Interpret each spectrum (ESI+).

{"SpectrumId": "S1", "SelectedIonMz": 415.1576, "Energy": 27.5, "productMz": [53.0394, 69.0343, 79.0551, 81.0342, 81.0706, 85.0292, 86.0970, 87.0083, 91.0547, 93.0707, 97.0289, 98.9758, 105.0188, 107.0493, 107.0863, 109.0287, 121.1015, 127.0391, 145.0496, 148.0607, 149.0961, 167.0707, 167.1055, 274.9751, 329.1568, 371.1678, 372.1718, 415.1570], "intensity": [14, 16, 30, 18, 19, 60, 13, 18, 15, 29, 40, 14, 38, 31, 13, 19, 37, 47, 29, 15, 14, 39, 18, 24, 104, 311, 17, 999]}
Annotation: Precursor loses CO2 to 371.1678, C3H2O3 to 329.1568. Low-mass fragments fit 167.0707 C9H11O3+, 145.0496 C6H9O4+, 127.0391 C6H7O3+, 121.1015 C9H13+, 109.0287 C6H5O2+, 107.0493 C7H7O+, 105.0188 C3H5O4+, 97.0289 C5H5O2+, 87.0083 C3H3O3+. No confident formula. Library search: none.

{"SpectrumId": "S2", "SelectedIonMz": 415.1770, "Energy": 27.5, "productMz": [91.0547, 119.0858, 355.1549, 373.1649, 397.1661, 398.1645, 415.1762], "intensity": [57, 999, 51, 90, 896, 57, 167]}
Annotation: Precursor loses H2O to 397.1661. Candidate ion formulas, none certain: C24H23N4O3+ (score 0.57, explains 73%). Top candidate: [M+H]+ of C24H22N4O3. If C24H23N4O3+: fragment formulas: 397.1661 C24H21N4O2+, 355.1549 C22H19N4O+, 119.0858 C9H11+, 91.0547 C7H7+. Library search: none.

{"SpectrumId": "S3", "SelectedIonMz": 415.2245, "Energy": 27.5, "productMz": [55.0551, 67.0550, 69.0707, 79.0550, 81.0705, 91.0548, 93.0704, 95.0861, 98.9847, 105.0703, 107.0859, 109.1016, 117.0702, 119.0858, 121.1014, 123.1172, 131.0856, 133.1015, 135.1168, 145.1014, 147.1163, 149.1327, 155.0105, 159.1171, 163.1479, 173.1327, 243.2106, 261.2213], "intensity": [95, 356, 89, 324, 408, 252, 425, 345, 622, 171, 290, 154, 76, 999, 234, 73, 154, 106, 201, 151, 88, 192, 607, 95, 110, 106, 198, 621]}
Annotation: Candidate ion formulas, none certain: C21H36O6P+ (score 0.64, explains 84%); C26H32NaO3+ (score 0.10, explains 84%). Top candidate: [M+H]+ of C21H35O6P. If C21H36O6P+: fragments: 261.2213 C18H29O+, 243.2106 C18H27+, 173.1327 C13H17+, 163.1479 C12H19+, 159.1171 C12H15+, 155.0105 C3H8O5P+, 149.1327 C11H17+, 147.1163 C11H15+, 145.1014 C11H13+, 135.1168 C10H15+, 133.1015 C10H13+, 131.0856 C10H11+, 123.1172 C9H15+, 121.1014 C9H13+, 119.0858 C9H11+, 117.0702 C9H9+, 109.1016 C8H13+, 107.0859 C8H11+, 105.0703 C8H9+, 98.9847 H4O4P+, 95.0861 C7H11+, 93.0704 C7H9+, 91.0548 C7H7+, 81.0705 C6H9+, 79.0550 C6H7+, 69.0707 C5H9+, 67.0550 C5H7+, 55.0551 C4H7+. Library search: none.

{"SpectrumId": "S4", "SelectedIonMz": 415.2342, "Energy": 27.5, "productMz": [58.0660, 86.0971, 91.0547, 98.9759, 132.0810, 146.0965, 171.1492, 189.1022, 199.1443, 217.0973, 238.1552, 256.1807, 274.9745, 302.1504, 312.1706, 330.1809, 358.2127, 415.2339], "intensity": [999, 70, 109, 40, 222, 54, 148, 123, 122, 89, 80, 213, 43, 128, 318, 78, 79, 186], "label": ["C3H8N+", "C5H12N+", "C7H7+", "", "C9H10N+", "C10H12N+", "C9H19N2O+", "C11H13N2O+", "C10H19N2O2+", "C12H13N2O2+", "C12H20N3O2+", "C16H22N3+", "", "C16H20N3O3+", "C18H22N3O2+", "C18H24N3O3+", "C20H28N3O3+", "C22H31N4O4+ precursor"]}
Annotation: Likely Tentoxin, CC(C)CC1NC(=O)C(C)N(C)C(=O)CNC(=O)C(=Cc2ccccc2)N(C)C1=O or a close isomer (C22H30N4O4, [M+H]+). Class: Carboxylic acids and derivatives.
Possible structures for C22H30N4O4 [M+H]+ (probability): Tentoxin, CC(C)CC1NC(=O)C(C)N(C)C(=O)CNC(=O)C(=Cc2ccccc2)N(C)C1=O (0.82) | CC(C)CC1NC(=O)C(=Cc2ccccc2)N(C)C(=O)CNC(=O)C(C)N(C)C1=O (0.05) | something else (0.13)

{"SpectrumId": "S5", "SelectedIonMz": 415.2459, "Energy": 27.5, "productMz": [67.0551, 79.0549, 81.0707, 91.0547, 93.0705, 95.0861, 98.9847, 105.0703, 107.0860, 109.1015, 113.0213, 119.0859, 121.1016, 131.0860, 135.1168, 145.1013, 149.1326, 155.0105, 161.1325, 173.1331, 243.2116, 261.2214, 325.2140, 355.1551, 366.2405, 415.2446], "intensity": [151, 117, 145, 125, 139, 107, 218, 59, 106, 71, 999, 858, 94, 56, 75, 48, 76, 223, 43, 42, 75, 248, 380, 59, 45, 548], "label": ["C5H7+", "C6H7+", "C6H9+", "C7H7+", "C7H9+", "C7H11+", "", "C8H9+", "C8H11+", "C8H13+", "C3H6NaO3+", "C9H11+", "C9H13+", "C10H11+", "C10H15+", "C11H13+", "C11H17+", "", "C12H17+", "C13H17+", "C18H27+", "C18H29O+", "C20H30NaO2+", "", "", "C23H36NaO5+ precursor"]}
Annotation: Ion C23H36NaO5+, likely [M+Na]+ of C23H36O5; structure open.

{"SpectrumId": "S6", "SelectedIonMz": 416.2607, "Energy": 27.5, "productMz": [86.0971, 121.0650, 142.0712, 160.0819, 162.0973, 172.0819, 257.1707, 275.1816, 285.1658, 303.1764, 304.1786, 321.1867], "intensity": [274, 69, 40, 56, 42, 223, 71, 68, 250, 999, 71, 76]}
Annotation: Low-mass fragments fit 121.0650 C8H9O+, 86.0971 C5H12N+. No confident formula. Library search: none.

{"SpectrumId": "S7", "SelectedIonMz": 416.3008, "Energy": 27.5, "productMz": [55.0187, 55.0551, 67.0550, 69.0708, 71.0863, 79.0549, 81.0706, 91.0548, 93.0704, 95.0860, 99.0808, 105.0705, 107.0859, 119.0859, 120.0891, 136.1123, 162.1275, 174.1278, 175.1348, 190.1226, 275.2009, 288.1601, 289.1673, 293.2109, 342.1703, 367.2481, 388.2115, 398.1964], "intensity": [70, 102, 96, 134, 90, 84, 154, 134, 76, 102, 78, 78, 67, 999, 494, 78, 261, 224, 67, 221, 84, 189, 276, 793, 192, 392, 110, 203], "label": ["C3H3O+", "C4H7+", "C5H7+", "C5H9+", "C5H11+", "C6H7+", "C6H9+", "C7H7+", "C7H9+", "C7H11+", "C6H11O+", "C8H9+", "C8H11+", "C9H11+", "", "C9H14N+", "C11H16N+", "C12H16N+", "", "C12H16NO+", "", "", "", "", "", "C21H35O5+", "", ""]}
Annotation: Ion formula probably C22H42NO6+.

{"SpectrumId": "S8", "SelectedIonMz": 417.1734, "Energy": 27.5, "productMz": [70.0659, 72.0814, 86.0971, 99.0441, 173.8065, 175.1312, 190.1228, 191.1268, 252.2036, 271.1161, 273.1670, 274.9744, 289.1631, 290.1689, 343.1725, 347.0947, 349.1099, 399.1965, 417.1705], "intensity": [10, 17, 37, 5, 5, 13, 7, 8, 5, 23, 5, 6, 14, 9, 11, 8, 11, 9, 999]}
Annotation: Precursor loses C2H2O3 to 343.1725, C6H10O4 to 271.1161. Low-mass fragments fit 99.0441 C5H7O2+. No confident formula. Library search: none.

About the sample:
Organism listed for the study: Sagittaria trifolia
MS platform: Q Exactive
Project: Reference metabolome of Sagittaria trifolia, several tissues, redundant spectra removed
